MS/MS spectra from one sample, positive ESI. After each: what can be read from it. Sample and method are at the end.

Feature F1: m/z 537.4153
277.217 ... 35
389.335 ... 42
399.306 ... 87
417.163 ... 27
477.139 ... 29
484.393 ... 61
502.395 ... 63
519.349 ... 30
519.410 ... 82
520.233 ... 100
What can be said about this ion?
No formula scored well. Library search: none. Observed at 1.2 min.

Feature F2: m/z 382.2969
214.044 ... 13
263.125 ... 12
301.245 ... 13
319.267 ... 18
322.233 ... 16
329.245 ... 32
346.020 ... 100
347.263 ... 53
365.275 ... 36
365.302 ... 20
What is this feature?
No formula scored well. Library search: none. Observed at 0.9 min.

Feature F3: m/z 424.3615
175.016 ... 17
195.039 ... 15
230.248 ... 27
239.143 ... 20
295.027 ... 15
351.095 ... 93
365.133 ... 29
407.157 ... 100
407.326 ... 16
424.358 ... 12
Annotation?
Best ion formula, uncertain: C22H50NO6+. This spectrum alone may not be enough to confirm it. Some main peaks are unassigned, so the spectrum may be mixed. Observed at 0.9 min.

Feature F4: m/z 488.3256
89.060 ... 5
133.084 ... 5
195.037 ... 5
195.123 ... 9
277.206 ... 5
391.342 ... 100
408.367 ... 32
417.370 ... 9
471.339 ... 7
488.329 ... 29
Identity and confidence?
[M+NH4]+ of C22H46O8S; a weak lead is CCCCCCCCCCCCCCOCCOCCOCCOCCOS(=O)(=O)O or something close to it. Observed at 1.4 min.
Peaks:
89.060 C4H9O2+
195.123 C8H19O5+
391.342 C22H47O5+
488.329 precursor

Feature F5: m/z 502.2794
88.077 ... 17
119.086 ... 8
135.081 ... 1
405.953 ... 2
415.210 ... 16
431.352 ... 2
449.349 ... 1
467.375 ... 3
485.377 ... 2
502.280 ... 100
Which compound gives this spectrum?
Fragments with one fitting formula: 119.086 C9H11+, 88.077 C4H10NO+. Tentative formulas, best first: C28H40NO7+ (49% of fragment height). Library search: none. Observed at 0.7 min.

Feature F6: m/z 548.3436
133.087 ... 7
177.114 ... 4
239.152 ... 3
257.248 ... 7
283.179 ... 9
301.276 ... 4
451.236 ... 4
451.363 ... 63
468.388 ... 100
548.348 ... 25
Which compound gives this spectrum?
Best ion formula, uncertain: C24H54NO10S+. Observed at 1.0 min.

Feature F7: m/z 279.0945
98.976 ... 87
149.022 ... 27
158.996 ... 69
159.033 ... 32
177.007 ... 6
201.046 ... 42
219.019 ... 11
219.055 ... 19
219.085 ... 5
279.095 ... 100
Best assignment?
Ion formula C18H16OP+; adduct and structure open. Some main peaks are unassigned, so the spectrum may be mixed. Observed at 0.9 min.

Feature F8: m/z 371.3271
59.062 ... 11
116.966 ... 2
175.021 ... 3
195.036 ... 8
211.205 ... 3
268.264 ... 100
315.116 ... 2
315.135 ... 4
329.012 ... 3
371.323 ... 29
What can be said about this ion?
Best ion formula, uncertain: C21H43N2O3+. Observed at 1.1 min.
Peaks:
268.264 C17H34NO+
371.323 precursor

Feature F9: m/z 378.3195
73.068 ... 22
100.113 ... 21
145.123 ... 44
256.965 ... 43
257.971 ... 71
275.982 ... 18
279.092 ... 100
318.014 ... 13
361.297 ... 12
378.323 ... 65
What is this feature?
Best ion formula, uncertain: C20H44NO5+. This scan alone may not settle the call. Some main peaks are unassigned, so the spectrum may be mixed. Observed at 1.1 min.

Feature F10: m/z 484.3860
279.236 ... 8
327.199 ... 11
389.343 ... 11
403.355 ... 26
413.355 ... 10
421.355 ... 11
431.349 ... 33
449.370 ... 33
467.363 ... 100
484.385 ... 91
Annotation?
Best ion formula, uncertain: C24H54NO8+. Observed at 1.2 min.

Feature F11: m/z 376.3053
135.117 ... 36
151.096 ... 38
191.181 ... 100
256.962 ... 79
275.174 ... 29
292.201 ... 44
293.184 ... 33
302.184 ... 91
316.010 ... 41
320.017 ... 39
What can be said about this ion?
Best ion formula, uncertain: C20H42NO5+. Observed at 0.9 min.

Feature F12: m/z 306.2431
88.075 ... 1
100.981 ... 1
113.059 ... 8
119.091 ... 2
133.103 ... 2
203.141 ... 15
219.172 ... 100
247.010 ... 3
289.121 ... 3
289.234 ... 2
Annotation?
Ion formula C19H32NO2+; adduct and structure open. This scan alone may not settle the call. Observed at 1.3 min.

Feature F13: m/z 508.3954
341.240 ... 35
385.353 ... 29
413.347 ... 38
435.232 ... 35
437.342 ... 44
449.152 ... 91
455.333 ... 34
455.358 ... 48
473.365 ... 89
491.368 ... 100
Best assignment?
Best ion formula, uncertain: C30H54NO5+. This spectrum alone may not be enough to confirm it. Observed at 0.9 min.

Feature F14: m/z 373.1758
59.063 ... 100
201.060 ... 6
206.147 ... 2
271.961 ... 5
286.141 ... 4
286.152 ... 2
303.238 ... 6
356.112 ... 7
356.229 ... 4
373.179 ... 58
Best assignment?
Ion formula C20H25N2O5+; adduct and structure open. This ion alone may not settle the call. Some main peaks are unassigned, so the spectrum may be mixed. Observed at 0.8 min.

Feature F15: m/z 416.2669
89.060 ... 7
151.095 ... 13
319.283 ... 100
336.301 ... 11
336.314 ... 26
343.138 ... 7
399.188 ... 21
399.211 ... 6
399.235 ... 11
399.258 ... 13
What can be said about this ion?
Mass differences fit HPO3 to 336.301. Fragments with one fitting formula: 89.060 C4H9O2+. No formula scored well. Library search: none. Observed at 1.0 min.

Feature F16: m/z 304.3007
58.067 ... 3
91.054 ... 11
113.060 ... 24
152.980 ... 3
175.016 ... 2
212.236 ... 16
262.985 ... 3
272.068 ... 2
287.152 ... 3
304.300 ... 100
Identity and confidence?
Ion formula C21H38N+; adduct and structure open. This scan alone may not settle the call. Observed at 1.1 min.

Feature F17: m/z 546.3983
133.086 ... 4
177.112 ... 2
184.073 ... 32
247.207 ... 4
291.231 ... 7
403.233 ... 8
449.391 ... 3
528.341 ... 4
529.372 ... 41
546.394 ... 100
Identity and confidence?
Mass differences fit NH3 to 529.372. No formula scored well. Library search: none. Observed at 1.5 min.

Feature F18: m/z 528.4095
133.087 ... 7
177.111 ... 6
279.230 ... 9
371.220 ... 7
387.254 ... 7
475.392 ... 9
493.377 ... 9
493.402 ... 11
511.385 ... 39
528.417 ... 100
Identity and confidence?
Mass differences fit NH3 to 511.385. No formula scored well. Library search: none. Observed at 1.1 min.

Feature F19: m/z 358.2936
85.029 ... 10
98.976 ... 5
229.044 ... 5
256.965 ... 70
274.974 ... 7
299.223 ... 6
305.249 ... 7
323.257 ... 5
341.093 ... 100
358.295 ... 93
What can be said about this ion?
Ion formula C20H40NO4+; adduct and structure open. Some main peaks are unassigned, so the spectrum may be mixed. Observed at 0.8 min.

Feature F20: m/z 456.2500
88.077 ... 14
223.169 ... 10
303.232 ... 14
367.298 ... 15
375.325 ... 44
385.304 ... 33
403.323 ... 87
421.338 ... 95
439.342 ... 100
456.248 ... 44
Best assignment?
Fragments with one fitting formula: 88.077 C4H10NO+. No formula scored well. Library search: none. Observed at 0.9 min.

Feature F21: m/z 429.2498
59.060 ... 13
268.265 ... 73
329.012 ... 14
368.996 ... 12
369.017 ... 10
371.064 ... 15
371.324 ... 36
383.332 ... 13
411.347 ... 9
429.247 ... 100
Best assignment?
Fragments with one fitting formula: 59.060 C2H7N2+. No formula scored well. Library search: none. Observed at 1.0 min.

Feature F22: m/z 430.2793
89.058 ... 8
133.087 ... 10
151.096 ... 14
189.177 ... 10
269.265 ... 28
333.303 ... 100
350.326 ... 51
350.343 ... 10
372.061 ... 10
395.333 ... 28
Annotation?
Mass differences fit SO3 to 350.326. Fragments with one fitting formula: 133.087 C6H13O3+. No formula scored well. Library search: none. Observed at 1.1 min.

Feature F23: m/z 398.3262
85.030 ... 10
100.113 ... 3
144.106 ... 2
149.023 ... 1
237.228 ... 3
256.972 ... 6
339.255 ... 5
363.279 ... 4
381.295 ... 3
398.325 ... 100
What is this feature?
Ion formula C23H44NO4+; adduct and structure open. Observed at 1.2 min.

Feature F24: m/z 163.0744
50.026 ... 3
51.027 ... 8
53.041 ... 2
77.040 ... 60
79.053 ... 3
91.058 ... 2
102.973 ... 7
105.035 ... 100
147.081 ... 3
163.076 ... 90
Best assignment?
Likely formula C10H10O2 ([M+H]+, ion C10H11O2+). This scan alone may not settle the call. Observed at 1.0 min.
Peaks:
105.035 C7H5O+
163.076 precursor
Candidates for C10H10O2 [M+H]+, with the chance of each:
Benzoylacetone, CC(=O)CC(=O)c1ccccc1: 0.29
Allyl benzoate, C=CCOC(=O)c1ccccc1: 0.06
cyclopropyl benzoate, O=C(OC1CC1)c1ccccc1: 0.06
something else: 0.59

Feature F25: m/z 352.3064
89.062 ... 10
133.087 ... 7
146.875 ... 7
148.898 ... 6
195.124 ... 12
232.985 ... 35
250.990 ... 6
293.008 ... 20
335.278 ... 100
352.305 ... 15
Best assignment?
Best ion formula, uncertain: C18H42NO5+. This spectrum alone may not be enough to confirm it. Observed at 1.3 min.
Peaks:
195.124 C8H19O5+
335.278 C18H39O5+
352.305 precursor
Candidates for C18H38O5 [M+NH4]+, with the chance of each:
2-[2-[2-(2-decoxyethoxy)ethoxy]ethoxy]ethanol, CCCCCCCCCCOCCOCCOCCOCCO: 0.14
2-[2-[2-(2-decan-2-yloxyethoxy)ethoxy]ethoxy]ethanol, CCCCCCCCC(C)OCCOCCOCCOCCO: 0.08
something else: 0.78

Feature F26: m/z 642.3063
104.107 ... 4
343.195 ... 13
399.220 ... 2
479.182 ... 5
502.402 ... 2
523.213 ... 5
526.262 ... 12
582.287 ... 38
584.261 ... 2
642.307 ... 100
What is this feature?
Mass differences fit C2H4O2 to 582.287. Fragments with one fitting formula: 104.107 C5H14NO+. No formula scored well. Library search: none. Observed at 1.4 min.

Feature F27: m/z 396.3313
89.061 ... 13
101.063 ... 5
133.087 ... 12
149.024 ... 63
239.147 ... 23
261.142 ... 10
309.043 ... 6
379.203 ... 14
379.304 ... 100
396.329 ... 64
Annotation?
Mass differences fit NH3 to 379.304. Fragments with one fitting formula: 89.061 C4H9O2+. No formula scored well. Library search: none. Observed at 1.2 min.

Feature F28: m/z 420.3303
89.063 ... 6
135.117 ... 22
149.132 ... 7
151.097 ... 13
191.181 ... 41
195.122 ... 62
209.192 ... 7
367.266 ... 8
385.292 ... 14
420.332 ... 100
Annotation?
Likely formula C22H42O6 ([M+NH4]+, ion C22H46NO6+). Observed at 0.8 min.
Peaks:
135.117 C10H15+
149.132 C11H17+
151.097 C6H15O4+
191.181 C14H23+
195.122 C8H19O5+
209.192 C14H25O+
420.332 precursor

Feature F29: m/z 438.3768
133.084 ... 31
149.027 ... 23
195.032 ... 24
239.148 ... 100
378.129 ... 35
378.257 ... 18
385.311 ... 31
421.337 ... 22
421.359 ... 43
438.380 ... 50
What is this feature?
Best ion formula, uncertain: C23H52NO6+. This scan alone may not settle the call. Observed at 1.2 min.

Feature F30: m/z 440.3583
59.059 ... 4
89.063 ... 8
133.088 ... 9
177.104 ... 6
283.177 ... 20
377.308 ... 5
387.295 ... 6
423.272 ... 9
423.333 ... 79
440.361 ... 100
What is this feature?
Likely formula C22H46O7 ([M+NH4]+, ion C22H50NO7+). This scan alone may not settle the call. Observed at 1.3 min.
Peaks:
283.177 C12H27O7+
423.333 C22H47O7+
440.361 precursor
Candidates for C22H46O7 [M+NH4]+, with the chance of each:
CCCCCCCCCCOCCOCCOCCOCCOCCOCCO: 0.44
CC(C)CCCCCCCOCCOCCOCCOCCOCCOCCO: 0.04
something else: 0.52

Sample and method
Species: Homo sapiens
Study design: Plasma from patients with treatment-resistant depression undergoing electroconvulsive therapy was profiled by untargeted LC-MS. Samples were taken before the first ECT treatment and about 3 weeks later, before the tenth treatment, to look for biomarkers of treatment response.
Sample: treatment: electroconvulsive therapy; method: QTOF positive mode; material: blood plasma; clinical group: treatment-resistant depression; time: baseline before first ECT
Title: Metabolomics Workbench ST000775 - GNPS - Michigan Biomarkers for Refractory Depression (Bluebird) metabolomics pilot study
